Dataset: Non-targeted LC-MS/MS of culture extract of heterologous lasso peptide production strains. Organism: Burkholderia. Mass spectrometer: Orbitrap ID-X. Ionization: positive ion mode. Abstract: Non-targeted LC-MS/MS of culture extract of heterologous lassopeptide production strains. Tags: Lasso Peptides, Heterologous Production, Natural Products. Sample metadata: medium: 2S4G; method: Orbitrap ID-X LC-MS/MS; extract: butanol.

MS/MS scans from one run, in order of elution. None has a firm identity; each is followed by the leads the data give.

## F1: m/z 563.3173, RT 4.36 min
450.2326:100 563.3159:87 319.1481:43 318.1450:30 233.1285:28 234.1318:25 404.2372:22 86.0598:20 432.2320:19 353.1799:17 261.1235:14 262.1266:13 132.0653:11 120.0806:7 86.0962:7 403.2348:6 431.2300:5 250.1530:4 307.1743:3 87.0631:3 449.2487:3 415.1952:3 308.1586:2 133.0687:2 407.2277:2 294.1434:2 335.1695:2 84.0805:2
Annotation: Ion C25H44N6NaO7+, likely [M+Na]+ of C25H44N6O7; structure open. Likely class: Polypeptides. Another ion of the same compound would help confirm this.
Peak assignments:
  86.0598 = C4H8NO+
  86.0962 = C5H12N+
  120.0806 = C8H10N+
  132.0653 = C5H10NO3+
  233.1285 = C13H17N2O2+
  234.1318 = C9H17N5NaO+
  250.1530 = C11H21N3NaO2+
  261.1235 = C14H17N2O3+
  318.1450 = C16H20N3O4+
  353.1799 = C14H26N4NaO5+
  404.2372 = C16H35N3NaO7+
  431.2300 = C22H31N4O5+
  450.2326 = C19H33N5NaO6+
  563.3159 = precursor

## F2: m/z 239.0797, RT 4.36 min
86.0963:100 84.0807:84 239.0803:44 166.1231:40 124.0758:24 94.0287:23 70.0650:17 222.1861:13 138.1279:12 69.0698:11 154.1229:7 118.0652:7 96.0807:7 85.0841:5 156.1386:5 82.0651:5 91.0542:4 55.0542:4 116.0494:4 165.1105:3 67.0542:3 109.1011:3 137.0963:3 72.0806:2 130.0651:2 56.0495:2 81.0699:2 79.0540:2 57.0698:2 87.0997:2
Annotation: Low-mass fragments fit 124.0758 C7H10NO+, 118.0652 C8H8N+, 96.0807 C6H10N+, 94.0287 C5H4NO+, 86.0963 C5H12N+, 84.0807 C5H10N+, 70.0650 C4H8N+, 69.0698 C5H9+. Formula: undetermined. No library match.

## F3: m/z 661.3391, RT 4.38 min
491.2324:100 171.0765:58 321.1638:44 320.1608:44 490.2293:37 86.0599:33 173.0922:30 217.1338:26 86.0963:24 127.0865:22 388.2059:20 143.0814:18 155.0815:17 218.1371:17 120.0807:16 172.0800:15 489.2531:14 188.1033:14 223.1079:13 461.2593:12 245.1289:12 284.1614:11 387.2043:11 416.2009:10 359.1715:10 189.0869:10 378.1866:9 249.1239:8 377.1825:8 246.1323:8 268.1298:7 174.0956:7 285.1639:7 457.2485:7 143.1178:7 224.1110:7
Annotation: Low-mass fragments fit 173.0922 C7H13N2O3+, 171.0765 C7H11N2O3+, 155.0815 C7H11N2O2+, 143.1178 C7H15N2O+, 143.0814 C6H11N2O2+, 127.0865 C6H11N2O+, 120.0807 C8H10N+, 86.0963 C5H12N+, 86.0599 C4H8NO+. Formula: undetermined. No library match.

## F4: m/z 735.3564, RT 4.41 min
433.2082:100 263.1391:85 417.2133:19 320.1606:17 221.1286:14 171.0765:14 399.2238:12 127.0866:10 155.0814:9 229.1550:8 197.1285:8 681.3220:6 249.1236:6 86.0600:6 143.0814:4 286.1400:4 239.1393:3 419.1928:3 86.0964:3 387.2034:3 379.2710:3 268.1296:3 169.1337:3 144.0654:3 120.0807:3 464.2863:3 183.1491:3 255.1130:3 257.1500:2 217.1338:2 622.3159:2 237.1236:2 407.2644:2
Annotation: Low-mass fragments fit 171.0765 C7H11N2O3+, 155.0814 C7H11N2O2+, 127.0866 C6H11N2O+, 86.0600 C4H8NO+. Formula: undetermined. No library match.

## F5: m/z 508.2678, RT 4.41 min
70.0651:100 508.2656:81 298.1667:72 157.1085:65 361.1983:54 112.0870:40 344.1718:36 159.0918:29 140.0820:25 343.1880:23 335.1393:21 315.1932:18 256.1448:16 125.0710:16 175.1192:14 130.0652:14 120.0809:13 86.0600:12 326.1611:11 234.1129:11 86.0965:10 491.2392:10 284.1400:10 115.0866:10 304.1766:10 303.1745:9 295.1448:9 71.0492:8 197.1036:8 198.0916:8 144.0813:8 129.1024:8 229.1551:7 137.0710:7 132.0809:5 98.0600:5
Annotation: [M+H]+ of C26H33N7O4; a weak lead is NC(N)=NCCCC(N)C(=O)NC(Cc1c[nH]c2ccccc12)C(=O)NC(Cc1ccccc1)C(=O)O or something close to it. Likely class: Polypeptides.
Possible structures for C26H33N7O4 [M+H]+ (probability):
  NC(N)=NCCCC(N)C(=O)NC(Cc1c[nH]c2ccccc12)C(=O)NC(Cc1ccccc1)C(=O)O: 0.53
  not listed: 0.47
Peak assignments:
  70.0651 = C4H8N+
  71.0492 = C4H7O+
  86.0600 = C4H8NO+
  86.0965 = C5H12N+
  98.0600 = C5H8NO+
  112.0870 = C5H10N3+
  115.0866 = C5H11N2O+
  120.0809 = C8H10N+
  125.0710 = C6H9N2O+
  129.1024 = C6H13N2O+
  130.0652 = C9H8N+
  132.0809 = C9H10N+
  137.0710 = C7H9N2O+
  140.0820 = C6H10N3O+
  144.0813 = C10H10N+
  157.1085 = C6H13N4O+
  159.0918 = C10H11N2+
  175.1192 = C6H15N4O2+
  197.1036 = C8H13N4O2+
  198.0916 = C13H12NO+
  229.1551 = C11H21N2O3+
  234.1129 = C13H16NO3+
  256.1448 = C15H18N3O+
  284.1400 = C16H18N3O2+
  295.1448 = C18H19N2O2+
  298.1667 = C16H20N5O+
  304.1766 = C15H22N5O2+
  315.1932 = C16H23N6O+
  326.1611 = C17H20N5O2+
  335.1393 = C20H19N2O3+
  343.1880 = C17H23N6O2+
  344.1718 = C17H22N5O3+
  361.1983 = C17H25N6O3+
  491.2392 = C26H31N6O4+ loss of NH3
  508.2656 = precursor

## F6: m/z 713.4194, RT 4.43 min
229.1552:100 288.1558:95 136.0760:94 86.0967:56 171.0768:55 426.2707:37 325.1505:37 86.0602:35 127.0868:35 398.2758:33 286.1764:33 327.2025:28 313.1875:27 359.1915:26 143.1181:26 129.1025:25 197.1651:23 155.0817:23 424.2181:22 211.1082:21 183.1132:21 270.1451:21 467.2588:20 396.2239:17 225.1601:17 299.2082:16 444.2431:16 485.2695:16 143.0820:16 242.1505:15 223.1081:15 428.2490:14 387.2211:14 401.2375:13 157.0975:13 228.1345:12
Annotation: Low-mass fragments fit 171.0768 C7H11N2O3+, 157.0975 C7H13N2O2+, 155.0817 C7H11N2O2+, 143.1181 C7H15N2O+, 143.0820 C6H11N2O2+, 136.0760 C8H10NO+, 129.1025 C6H13N2O+, 127.0868 C6H11N2O+, 86.0967 C5H12N+, 86.0602 C4H8NO+. Formula: undetermined. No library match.

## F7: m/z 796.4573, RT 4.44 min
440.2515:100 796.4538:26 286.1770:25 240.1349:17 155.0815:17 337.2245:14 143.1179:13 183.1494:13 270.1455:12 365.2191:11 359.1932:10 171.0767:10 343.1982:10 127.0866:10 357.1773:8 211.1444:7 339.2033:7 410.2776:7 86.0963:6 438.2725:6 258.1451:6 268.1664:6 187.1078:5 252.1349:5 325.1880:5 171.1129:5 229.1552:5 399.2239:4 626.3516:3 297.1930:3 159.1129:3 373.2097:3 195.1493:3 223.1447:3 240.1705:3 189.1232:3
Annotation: Low-mass fragments fit 171.0767 C7H11N2O3+, 155.0815 C7H11N2O2+, 143.1179 C7H15N2O+, 127.0866 C6H11N2O+, 86.0963 C5H12N+. Formula: undetermined. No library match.

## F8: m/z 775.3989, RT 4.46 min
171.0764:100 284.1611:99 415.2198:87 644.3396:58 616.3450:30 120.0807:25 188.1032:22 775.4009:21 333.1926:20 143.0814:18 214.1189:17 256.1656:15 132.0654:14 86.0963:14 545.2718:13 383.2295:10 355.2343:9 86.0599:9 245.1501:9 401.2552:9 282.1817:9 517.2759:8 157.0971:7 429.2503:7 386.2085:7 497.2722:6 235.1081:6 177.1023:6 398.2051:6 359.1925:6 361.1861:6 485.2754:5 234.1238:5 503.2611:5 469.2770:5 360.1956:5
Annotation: Low-mass fragments fit 171.0764 C7H11N2O3+, 157.0971 C7H13N2O2+, 143.0814 C6H11N2O2+, 132.0654 C5H10NO3+, 120.0807 C8H10N+, 86.0963 C5H12N+, 86.0599 C4H8NO+. Formula: undetermined. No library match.

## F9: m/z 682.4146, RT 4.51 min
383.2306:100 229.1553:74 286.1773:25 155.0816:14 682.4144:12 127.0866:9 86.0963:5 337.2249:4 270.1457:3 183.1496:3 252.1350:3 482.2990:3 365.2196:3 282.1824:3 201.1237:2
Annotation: Tentative composition C32H56N7O9+. Another ion of the same compound would help confirm this.
Peak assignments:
  86.0963 = C5H12N+
  127.0866 = C6H11N2O+
  155.0816 = C7H11N2O2+
  229.1553 = C11H21N2O3+
  682.4144 = precursor

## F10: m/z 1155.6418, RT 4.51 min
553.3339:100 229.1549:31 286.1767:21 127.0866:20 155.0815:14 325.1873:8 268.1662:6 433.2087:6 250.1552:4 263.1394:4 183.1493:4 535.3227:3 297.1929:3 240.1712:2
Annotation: Low-mass fragments fit 155.0815 C7H11N2O2+, 127.0866 C6H11N2O+. Formula: undetermined. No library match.

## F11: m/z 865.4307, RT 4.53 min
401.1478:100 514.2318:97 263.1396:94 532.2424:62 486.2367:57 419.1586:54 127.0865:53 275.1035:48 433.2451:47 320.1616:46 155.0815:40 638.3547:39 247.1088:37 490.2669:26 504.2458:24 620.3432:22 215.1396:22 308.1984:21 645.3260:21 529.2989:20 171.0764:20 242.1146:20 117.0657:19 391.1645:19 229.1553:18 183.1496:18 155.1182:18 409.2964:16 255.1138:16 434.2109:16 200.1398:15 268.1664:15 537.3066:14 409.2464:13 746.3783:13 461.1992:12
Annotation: Low-mass fragments fit 171.0764 C7H11N2O3+, 155.1182 C8H15N2O+, 155.0815 C7H11N2O2+, 127.0865 C6H11N2O+, 117.0657 C4H9N2O2+. Formula: undetermined. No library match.

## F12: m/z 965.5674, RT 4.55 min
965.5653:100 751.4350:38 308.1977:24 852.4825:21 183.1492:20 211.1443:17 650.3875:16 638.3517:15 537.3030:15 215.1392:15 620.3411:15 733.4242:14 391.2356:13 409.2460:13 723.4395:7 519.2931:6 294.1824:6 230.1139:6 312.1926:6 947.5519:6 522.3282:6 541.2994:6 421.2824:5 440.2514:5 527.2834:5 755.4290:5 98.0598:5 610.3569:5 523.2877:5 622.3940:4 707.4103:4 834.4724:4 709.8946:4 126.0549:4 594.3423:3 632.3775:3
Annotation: Ion C45H77N10O13+, likely [M+H]+ of C45H76N10O13; structure open. Likely class: Polypeptides.
Possible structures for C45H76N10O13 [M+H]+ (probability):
  CCC(C)C(N)C(=O)N1CCCC1C(=O)N1CCCC1C(=O)NC(CC(C)C)C(=O)NC(C(=O)NC(CCC(N)=O)C(=O)NC(C(=O)N1CCCC1C(=O)NC(C(=O)O)C(C)C)C(C)O)C(C)O: 0.51
  not listed: 0.49
Peak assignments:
  98.0598 = C5H8NO+
  126.0549 = C6H8NO2+
  183.1492 = C10H19N2O+
  211.1443 = C11H19N2O2+
  215.1392 = C10H19N2O3+
  230.1139 = C9H16N3O4+
  294.1824 = C15H24N3O3+
  308.1977 = C16H26N3O3+
  852.4825 = C39H66N9O12+
  965.5653 = precursor

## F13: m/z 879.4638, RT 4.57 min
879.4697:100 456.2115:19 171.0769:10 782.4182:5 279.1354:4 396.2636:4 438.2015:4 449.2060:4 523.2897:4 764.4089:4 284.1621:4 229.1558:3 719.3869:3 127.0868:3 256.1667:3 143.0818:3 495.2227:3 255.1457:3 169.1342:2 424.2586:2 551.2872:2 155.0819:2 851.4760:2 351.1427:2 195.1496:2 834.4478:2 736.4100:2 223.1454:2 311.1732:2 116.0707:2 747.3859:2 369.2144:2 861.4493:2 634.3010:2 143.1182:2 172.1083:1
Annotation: Low-mass fragments fit 172.1083 C7H14N3O2+, 171.0769 C7H11N2O3+, 169.1342 C9H17N2O+, 155.0819 C7H11N2O2+, 143.1182 C7H15N2O+, 143.0818 C6H11N2O2+, 127.0868 C6H11N2O+, 116.0707 C5H10NO2+. Formula: undetermined. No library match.

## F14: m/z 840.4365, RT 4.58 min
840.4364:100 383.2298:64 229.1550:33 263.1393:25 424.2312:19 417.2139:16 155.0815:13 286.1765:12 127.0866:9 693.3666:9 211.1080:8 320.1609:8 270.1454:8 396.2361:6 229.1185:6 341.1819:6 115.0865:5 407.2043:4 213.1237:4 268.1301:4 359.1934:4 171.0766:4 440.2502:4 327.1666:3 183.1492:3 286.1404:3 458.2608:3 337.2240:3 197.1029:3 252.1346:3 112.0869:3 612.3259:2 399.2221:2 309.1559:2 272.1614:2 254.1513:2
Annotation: Low-mass fragments fit 171.0766 C7H11N2O3+, 155.0815 C7H11N2O2+, 127.0866 C6H11N2O+, 115.0865 C5H11N2O+. Formula: undetermined. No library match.

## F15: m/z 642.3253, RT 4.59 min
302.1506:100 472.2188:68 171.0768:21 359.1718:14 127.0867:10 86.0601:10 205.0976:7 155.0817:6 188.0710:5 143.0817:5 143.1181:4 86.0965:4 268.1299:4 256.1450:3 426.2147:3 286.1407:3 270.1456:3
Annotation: Low-mass fragments fit 171.0768 C7H11N2O3+, 155.0817 C7H11N2O2+, 127.0867 C6H11N2O+, 86.0601 C4H8NO+. Formula: undetermined. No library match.

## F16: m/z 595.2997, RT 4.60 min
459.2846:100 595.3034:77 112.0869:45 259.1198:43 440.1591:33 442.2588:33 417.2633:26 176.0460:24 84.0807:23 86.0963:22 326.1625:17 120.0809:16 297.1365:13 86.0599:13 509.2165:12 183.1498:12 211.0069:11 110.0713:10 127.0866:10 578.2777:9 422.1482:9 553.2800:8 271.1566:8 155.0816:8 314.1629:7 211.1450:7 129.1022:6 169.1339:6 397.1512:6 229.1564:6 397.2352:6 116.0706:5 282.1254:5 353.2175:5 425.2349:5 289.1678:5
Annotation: Low-mass fragments fit 169.1339 C9H17N2O+, 155.0816 C7H11N2O2+, 129.1022 C6H13N2O+, 127.0866 C6H11N2O+, 120.0809 C8H10N+, 116.0706 C5H10NO2+, 112.0869 C5H10N3+, 110.0713 C5H8N3+, 86.0963 C5H12N+, 86.0599 C4H8NO+, 84.0807 C5H10N+. Formula: undetermined. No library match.
